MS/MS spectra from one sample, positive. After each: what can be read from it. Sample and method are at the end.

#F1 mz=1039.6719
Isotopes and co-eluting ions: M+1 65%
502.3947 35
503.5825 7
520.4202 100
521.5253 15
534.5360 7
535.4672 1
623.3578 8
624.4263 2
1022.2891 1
Tentative composition C52H101N2O14P2+. This ion alone may not settle the call. Much of the strong signal is not assigned to this ion. Retention time: 83.4 min. Collision energy 35.

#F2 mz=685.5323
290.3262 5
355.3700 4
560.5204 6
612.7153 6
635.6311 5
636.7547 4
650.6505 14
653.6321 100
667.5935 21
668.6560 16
Reads as inorganic or metal-containing ion. Retention time: 82.7 min. Collision energy 35.

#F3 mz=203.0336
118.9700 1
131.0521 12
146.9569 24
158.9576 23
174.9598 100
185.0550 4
Reads as inorganic or metal-containing ion. Retention time: 82.4 min. Collision energy 35.

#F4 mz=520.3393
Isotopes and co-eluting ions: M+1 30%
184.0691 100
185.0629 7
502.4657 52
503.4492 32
Ion formula C26H51NO7P+; adduct and structure open. Retention time: 81.2 min. Collision energy 35.

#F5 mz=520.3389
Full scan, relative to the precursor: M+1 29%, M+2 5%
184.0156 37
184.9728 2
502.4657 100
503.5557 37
Tentative composition C26H51NO7P+. A better scan would help confirm this. Much of the strong signal is not assigned to this ion. Retention time: 83.3 min. Collision energy 35.

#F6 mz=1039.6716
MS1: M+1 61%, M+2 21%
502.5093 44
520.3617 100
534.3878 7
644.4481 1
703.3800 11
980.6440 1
Tentative composition C52H101N2O14P2+. This ion alone may not settle the call. Much of the strong signal is not assigned to this ion. Retention time: 81.5 min. Collision energy 35.

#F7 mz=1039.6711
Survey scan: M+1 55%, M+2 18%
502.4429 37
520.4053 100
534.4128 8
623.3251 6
Tentative composition C52H101N2O14P2+. This ion alone may not settle the call. Much of the strong signal is not assigned to this ion. Retention time: 83.1 min. Collision energy 35.

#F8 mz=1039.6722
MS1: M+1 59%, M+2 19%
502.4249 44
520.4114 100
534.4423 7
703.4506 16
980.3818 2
Tentative composition C52H101N2O14P2+. This ion alone may not settle the call. Much of the strong signal is not assigned to this ion. Retention time: 81.4 min. Collision energy 35.

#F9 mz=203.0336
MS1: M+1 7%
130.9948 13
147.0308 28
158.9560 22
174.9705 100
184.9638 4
Reads as inorganic or metal-containing ion. Retention time: 82.4 min. Collision energy 35.

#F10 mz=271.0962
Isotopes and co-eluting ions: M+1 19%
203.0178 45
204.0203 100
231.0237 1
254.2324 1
Tentative composition C16H15O4+. A better scan would help confirm this. Retention time: 82.5 min. Collision energy 35.

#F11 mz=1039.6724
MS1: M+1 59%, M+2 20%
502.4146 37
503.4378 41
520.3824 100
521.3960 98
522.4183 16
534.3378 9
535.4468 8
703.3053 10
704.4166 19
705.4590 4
Tentative composition C52H101N2O14P2+. This ion alone may not settle the call. Much of the strong signal is not assigned to this ion. Retention time: 81.5 min. Collision energy 35.

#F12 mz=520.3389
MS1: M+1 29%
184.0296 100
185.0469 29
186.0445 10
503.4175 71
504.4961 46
Tentative composition C26H51NO7P+. Retention time: 82.0 min. Collision energy 35.

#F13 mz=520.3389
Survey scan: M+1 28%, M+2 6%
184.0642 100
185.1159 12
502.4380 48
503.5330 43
Tentative composition C26H51NO7P+. A better scan would help confirm this. Retention time: 81.2 min. Collision energy 35.

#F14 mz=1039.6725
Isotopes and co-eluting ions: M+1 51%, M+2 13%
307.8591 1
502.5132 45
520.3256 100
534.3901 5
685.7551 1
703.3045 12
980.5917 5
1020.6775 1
Tentative composition C52H101N2O14P2+. This ion alone may not settle the call. Much of the strong signal is not assigned to this ion. Retention time: 81.3 min. Collision energy 35.

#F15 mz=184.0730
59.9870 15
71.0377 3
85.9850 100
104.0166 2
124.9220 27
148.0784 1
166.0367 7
Tentative composition C5H15NO4P+. May be an in-source fragment. Much of the strong signal is not assigned to this ion. Retention time: 81.5 min. Collision energy 35.

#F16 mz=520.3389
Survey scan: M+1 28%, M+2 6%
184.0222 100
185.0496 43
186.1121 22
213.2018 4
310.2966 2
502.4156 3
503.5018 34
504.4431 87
Tentative composition C26H51NO7P+. A better scan would help confirm this. Much of the strong signal is not assigned to this ion. Retention time: 81.2 min. Collision energy 35.

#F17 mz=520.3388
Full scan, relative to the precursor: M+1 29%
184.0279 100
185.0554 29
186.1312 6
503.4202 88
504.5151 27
Tentative composition C26H51NO7P+. A better scan would help confirm this. Much of the strong signal is not assigned to this ion. Retention time: 81.8 min. Collision energy 35.

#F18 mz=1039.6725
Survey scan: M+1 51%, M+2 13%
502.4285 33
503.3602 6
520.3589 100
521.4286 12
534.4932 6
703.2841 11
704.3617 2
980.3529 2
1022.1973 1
Tentative composition C52H101N2O14P2+. This ion alone may not settle the call. Much of the strong signal is not assigned to this ion. Retention time: 81.3 min. Collision energy 35.

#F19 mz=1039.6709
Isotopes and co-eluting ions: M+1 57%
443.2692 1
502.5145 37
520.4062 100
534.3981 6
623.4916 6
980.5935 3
Tentative composition C52H101N2O14P2+. This ion alone may not settle the call. Much of the strong signal is not assigned to this ion. Retention time: 83.2 min. Collision energy 35.

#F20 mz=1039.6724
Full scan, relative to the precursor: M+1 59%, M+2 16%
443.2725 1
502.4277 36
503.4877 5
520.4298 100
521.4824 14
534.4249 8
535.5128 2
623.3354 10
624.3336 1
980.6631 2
Tentative composition C52H101N2O14P2+. This ion alone may not settle the call. Much of the strong signal is not assigned to this ion. Retention time: 83.3 min. Collision energy 35.

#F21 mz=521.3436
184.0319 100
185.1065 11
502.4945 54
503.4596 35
Tentative composition C26H51NO7P+. What was isolated is the M+1 isotope of that ion. Retention time: 82.3 min. Collision energy 35.

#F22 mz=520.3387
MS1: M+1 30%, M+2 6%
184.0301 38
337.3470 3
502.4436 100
Tentative composition C26H51NO7P+. A better scan would help confirm this. Much of the strong signal is not assigned to this ion. Retention time: 82.8 min. Collision energy 35.

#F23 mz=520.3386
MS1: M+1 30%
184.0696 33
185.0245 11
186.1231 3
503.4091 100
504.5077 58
Tentative composition C26H51NO7P+. Much of the strong signal is not assigned to this ion. Retention time: 82.9 min. Collision energy 35.

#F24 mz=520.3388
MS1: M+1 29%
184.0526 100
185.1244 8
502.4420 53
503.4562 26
Tentative composition C26H51NO7P+. Retention time: 81.8 min. Collision energy 35.

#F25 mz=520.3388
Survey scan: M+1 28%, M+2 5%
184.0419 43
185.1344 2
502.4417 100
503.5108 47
Tentative composition C26H51NO7P+. A better scan would help confirm this. Much of the strong signal is not assigned to this ion. Retention time: 83.3 min. Collision energy 35.

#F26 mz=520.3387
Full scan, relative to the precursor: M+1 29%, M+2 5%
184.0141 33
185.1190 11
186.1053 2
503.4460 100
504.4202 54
Tentative composition C26H51NO7P+. A better scan would help confirm this. Much of the strong signal is not assigned to this ion. Retention time: 83.0 min. Collision energy 35.

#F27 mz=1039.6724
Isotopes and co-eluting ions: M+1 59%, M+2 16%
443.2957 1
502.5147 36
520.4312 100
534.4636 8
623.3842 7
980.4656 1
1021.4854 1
Tentative composition C52H101N2O14P2+. This ion alone may not settle the call. Much of the strong signal is not assigned to this ion. Retention time: 83.3 min. Collision energy 35.

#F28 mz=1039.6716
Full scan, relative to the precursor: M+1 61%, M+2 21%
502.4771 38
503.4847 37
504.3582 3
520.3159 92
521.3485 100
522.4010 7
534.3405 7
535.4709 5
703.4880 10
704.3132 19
Tentative composition C52H101N2O14P2+. This ion alone may not settle the call. Much of the strong signal is not assigned to this ion. Retention time: 81.5 min. Collision energy 35.

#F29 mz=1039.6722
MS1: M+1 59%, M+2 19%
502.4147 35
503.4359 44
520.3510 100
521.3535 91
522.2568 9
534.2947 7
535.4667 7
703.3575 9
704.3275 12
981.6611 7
Tentative composition C52H101N2O14P2+. This ion alone may not settle the call. Much of the strong signal is not assigned to this ion. Retention time: 81.4 min. Collision energy 35.

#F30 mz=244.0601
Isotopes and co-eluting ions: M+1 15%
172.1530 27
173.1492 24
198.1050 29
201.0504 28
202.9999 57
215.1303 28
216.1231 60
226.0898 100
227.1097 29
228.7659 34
No formula scored well. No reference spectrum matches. Retention time: 82.6 min. Collision energy 35.

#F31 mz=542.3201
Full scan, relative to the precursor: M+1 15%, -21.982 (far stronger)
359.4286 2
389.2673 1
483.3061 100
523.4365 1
Tentative composition C26H50NNaO7P+. This ion alone may not settle the call. Retention time: 81.6 min. Collision energy 35.

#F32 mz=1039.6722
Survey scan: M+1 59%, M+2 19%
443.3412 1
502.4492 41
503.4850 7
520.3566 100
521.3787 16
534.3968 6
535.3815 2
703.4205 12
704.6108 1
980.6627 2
Tentative composition C52H101N2O14P2+. This ion alone may not settle the call. Much of the strong signal is not assigned to this ion. Retention time: 81.4 min. Collision energy 35.

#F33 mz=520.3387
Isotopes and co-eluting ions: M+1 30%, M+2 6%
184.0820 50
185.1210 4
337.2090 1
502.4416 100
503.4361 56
Tentative composition C26H51NO7P+. A better scan would help confirm this. Much of the strong signal is not assigned to this ion. Retention time: 82.9 min. Collision energy 35.

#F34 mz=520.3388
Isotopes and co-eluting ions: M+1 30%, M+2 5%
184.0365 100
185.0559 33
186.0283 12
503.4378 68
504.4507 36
Tentative composition C26H51NO7P+. A better scan would help confirm this. Retention time: 81.3 min. Collision energy 35.

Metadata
Listed for the study as a whole: Petroselinum crispum, blank sample
Mass spectrometer: LTQ-FT (Thermo Fisher Scientific)
Sample: organism: Petroselinum crispum; cultivar: Paramount; treatment: cultivation shelf grown
Project: LC-MS analysis of parsley
